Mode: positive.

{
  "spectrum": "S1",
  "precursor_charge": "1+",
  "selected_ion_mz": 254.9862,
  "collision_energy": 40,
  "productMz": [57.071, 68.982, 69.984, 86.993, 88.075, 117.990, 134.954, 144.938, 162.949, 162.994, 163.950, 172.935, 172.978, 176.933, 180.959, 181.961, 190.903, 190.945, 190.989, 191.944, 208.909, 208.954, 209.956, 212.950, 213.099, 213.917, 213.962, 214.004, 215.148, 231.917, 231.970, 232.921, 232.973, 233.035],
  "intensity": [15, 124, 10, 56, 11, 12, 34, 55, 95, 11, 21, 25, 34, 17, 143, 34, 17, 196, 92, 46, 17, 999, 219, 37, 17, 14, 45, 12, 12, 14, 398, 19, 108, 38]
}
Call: Likely inorganic or metal-containing ion. (p = 0.80). RT 5.8 min.

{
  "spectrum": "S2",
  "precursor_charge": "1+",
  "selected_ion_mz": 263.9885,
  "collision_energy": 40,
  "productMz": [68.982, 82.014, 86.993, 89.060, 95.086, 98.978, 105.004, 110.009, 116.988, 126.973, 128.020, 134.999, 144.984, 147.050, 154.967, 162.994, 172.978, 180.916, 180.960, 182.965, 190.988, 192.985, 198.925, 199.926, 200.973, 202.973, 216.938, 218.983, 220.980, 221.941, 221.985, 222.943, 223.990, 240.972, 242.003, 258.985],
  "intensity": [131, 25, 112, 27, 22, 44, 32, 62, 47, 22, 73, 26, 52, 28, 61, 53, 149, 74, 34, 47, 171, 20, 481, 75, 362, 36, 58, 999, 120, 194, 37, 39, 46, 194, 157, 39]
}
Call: Likely inorganic or metal-containing ion. (p = 0.80). RT 5.8 min.

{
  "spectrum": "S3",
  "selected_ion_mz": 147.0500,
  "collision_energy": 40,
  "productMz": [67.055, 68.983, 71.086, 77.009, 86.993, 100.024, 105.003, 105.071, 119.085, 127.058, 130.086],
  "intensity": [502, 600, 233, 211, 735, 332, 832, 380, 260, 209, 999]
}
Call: Precursor loses C3H6 to 105.003. Fragments with one fitting formula: 71.086 C5H11+. No formula scored well. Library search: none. RT 5.8 min.

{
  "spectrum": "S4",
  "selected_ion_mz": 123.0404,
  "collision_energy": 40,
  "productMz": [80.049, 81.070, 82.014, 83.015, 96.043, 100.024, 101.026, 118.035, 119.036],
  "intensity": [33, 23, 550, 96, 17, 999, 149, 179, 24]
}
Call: Likely magnesium adduct ion: MgC4H7N2O+. (p = 0.75). RT 5.8 min.

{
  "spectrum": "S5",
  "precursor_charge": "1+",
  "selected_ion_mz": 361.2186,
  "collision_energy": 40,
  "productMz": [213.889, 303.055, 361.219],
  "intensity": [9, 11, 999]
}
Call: The ion is C16H34NaO7+. This ion alone may not settle the call. RT 5.8 min.

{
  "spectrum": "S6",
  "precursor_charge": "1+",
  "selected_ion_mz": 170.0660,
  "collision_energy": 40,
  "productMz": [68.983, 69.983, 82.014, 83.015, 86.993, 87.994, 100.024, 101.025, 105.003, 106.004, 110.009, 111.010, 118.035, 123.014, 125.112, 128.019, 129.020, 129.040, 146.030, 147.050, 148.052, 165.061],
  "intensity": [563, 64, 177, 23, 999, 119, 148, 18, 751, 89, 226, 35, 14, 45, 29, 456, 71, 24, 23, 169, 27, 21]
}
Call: Likely magnesium adduct ion: MgC6H12NO3+. (p = 0.86). RT 5.8 min.

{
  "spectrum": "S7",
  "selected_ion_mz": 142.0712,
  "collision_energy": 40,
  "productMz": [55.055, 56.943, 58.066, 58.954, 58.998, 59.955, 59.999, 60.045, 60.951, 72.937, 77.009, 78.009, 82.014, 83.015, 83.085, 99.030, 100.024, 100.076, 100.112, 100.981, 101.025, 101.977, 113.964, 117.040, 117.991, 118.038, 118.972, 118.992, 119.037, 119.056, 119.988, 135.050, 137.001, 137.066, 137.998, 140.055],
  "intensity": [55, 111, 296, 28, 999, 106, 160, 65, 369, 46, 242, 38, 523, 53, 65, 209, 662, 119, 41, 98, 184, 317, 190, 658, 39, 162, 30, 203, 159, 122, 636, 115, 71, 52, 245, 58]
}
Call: Precursor loses C3H6 to 100.024. No formula scored well. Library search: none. RT 5.8 min.

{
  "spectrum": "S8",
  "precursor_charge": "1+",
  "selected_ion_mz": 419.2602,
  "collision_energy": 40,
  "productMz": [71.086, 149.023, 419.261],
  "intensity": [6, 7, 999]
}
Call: Ion formula probably C19H40NaO8+. This ion alone may not settle the call. RT 5.8 min.

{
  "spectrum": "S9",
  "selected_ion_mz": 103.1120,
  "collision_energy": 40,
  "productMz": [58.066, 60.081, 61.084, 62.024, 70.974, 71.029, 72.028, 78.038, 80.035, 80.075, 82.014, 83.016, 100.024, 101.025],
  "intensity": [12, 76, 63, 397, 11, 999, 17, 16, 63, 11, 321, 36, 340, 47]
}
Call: Ion formula probably C6H15O+. This ion alone may not settle the call. Much of the strong signal is not assigned to this ion. The spectrum may be mixed. RT 5.8 min.

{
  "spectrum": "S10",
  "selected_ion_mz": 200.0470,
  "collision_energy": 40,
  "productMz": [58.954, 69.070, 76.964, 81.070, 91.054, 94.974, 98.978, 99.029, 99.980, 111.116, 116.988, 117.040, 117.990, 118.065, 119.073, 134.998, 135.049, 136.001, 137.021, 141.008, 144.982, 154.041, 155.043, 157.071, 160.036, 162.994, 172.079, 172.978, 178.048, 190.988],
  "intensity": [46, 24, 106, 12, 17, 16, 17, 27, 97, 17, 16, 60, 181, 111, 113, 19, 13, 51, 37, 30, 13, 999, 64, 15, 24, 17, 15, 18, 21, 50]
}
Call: Tentatively Fenclonine, NC(Cc1ccc(Cl)cc1)C(=O)O (C9H10ClNO2, [M+H]+). (p = 0.54). RT 5.8 min.
Peak assignments: m/z 118.065 C8H8N+ | m/z 119.073 C8H9N+• | m/z 154.041 C8H9ClN+
Possible structures for C9H10ClNO2 [M+H]+ (probability): 54% Fenclonine, NC(Cc1ccc(Cl)cc1)C(=O)O | 7% 2-Chloro-phenylalanine, NC(Cc1ccccc1Cl)C(=O)O | 5% 3-chloro-phenylalanine, NC(Cc1cccc(Cl)c1)C(=O)O | 34% other

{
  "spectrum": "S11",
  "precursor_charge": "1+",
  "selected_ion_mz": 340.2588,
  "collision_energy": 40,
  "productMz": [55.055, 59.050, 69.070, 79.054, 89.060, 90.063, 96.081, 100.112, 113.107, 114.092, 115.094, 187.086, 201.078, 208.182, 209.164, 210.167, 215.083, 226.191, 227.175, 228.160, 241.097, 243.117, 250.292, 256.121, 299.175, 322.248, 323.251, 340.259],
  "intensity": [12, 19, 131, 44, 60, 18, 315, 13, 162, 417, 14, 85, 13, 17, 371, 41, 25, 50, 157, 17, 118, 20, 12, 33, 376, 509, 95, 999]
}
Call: Tentatively O=C1CCCCCNC(=O)CCCCCNC(=O)CCCCCN1 (C18H33N3O3, [M+H]+). (p = 0.62). RT 5.8 min.
Peak assignments: m/z 69.070 C5H9+ | m/z 79.054 C6H7+ | m/z 96.081 C6H10N+ | m/z 113.107 C6H13N2+ | m/z 114.092 C6H12NO+ | m/z 187.086 C11H11N2O+ | m/z 209.164 C12H21N2O+ | m/z 226.191 C12H24N3O+ | m/z 227.175 C12H23N2O2+ | m/z 322.248 C18H32N3O2+ | m/z 340.259 precursor
Possible structures (probability): 62% O=C1CCCCCNC(=O)CCCCCNC(=O)CCCCCN1 as [M+H]+ | 3% 6-[6-(6-aminohexanoylamino)hexanoylamino]hexanoic acid, NCCCCCC(=O)NCCCCCC(=O)NCCCCCC(=O)O as [M+H-H2O]+ | 35% other

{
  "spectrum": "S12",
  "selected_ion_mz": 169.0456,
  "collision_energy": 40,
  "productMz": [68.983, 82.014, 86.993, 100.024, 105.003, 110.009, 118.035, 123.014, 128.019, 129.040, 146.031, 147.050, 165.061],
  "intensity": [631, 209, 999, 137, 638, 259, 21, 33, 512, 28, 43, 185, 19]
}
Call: Likely magnesium adduct ion: MgC5H9N2O3+. (p = 0.87). RT 5.8 min.

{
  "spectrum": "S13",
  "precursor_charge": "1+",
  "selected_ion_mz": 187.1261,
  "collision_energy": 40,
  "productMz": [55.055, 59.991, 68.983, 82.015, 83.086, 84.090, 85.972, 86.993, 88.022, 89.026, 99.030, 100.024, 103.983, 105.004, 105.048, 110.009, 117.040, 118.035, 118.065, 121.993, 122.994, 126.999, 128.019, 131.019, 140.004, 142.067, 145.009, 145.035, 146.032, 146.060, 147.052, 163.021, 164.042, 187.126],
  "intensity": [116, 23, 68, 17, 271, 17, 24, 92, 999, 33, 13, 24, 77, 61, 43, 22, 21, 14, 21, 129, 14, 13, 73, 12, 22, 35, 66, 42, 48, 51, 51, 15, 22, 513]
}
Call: Ion formula probably C9H19N2S+. This spectrum alone may not be enough to confirm it. (p = 0.69). RT 5.8 min.
Peak assignments: m/z 55.055 C4H7+ | m/z 83.086 C6H11+ | m/z 88.022 C3H6NS+ | m/z 105.048 C3H9N2S+ | m/z 187.126 precursor

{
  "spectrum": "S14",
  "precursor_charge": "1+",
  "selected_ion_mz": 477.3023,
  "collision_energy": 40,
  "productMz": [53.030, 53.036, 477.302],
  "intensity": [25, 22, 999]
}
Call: The ion is C22H46NaO9+. This ion alone may not settle the call. RT 5.8 min.

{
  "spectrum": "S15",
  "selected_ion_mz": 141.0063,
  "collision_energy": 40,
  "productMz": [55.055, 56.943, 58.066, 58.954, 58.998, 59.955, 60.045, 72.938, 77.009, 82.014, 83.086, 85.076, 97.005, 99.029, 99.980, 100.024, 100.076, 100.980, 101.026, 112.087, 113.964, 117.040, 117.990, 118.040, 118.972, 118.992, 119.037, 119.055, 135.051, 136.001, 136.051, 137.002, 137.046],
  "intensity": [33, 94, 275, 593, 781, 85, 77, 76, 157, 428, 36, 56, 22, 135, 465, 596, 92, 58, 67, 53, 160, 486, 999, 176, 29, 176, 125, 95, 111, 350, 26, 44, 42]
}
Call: Likely magnesium adduct ion: MgC4H6N2Cl+. (p = 0.73). RT 5.8 min.

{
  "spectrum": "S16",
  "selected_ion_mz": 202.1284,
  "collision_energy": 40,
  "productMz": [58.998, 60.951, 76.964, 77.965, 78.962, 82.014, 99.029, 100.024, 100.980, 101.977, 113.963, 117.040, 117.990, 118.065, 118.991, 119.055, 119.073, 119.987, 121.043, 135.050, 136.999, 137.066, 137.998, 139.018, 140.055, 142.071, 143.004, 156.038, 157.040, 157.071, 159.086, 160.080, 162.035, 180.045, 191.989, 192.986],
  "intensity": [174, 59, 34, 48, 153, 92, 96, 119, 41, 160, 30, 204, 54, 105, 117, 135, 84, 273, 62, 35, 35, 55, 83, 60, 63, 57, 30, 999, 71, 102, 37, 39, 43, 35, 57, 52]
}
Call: Precursor loses C2H7N to 157.071. No formula scored well. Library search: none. RT 5.8 min.

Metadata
Organism or sample type: Homo sapiens
Acquired on: Thermo Q Exactive HF-X Orbitrap
Study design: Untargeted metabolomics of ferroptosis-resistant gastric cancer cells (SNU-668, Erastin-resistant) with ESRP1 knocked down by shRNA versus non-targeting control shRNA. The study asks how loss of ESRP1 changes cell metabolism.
Run details: strain: SNU-668 Erastin-resistant; method: positive ion mode; material: gastric cancer cells; genotype: ESRP1 knockdown (shRNA); chromatography: Reversed phase; ACQUITY UPLC HSS T3 (100 x 2.1 mm, 1.8 µm)
Dataset: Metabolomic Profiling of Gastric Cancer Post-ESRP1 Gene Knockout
